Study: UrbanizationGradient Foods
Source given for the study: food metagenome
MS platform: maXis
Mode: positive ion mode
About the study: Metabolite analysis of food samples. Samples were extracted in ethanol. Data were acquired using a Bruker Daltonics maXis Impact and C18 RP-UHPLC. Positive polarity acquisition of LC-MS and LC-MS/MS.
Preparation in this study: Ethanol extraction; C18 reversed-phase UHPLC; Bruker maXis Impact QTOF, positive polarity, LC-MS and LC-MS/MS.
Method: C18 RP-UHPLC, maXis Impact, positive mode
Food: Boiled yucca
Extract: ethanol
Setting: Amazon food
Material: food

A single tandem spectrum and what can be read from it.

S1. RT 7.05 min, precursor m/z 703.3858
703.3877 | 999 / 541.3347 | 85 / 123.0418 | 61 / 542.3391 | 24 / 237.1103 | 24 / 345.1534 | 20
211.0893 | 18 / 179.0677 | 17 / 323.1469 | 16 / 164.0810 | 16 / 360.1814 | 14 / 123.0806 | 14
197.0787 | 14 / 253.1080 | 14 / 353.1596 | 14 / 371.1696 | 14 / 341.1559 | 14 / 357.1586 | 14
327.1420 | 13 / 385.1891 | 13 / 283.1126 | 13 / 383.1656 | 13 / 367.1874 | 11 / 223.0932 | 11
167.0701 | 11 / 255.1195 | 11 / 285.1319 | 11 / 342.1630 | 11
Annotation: Losses from the precursor: C6H10O5 to 541.3347.
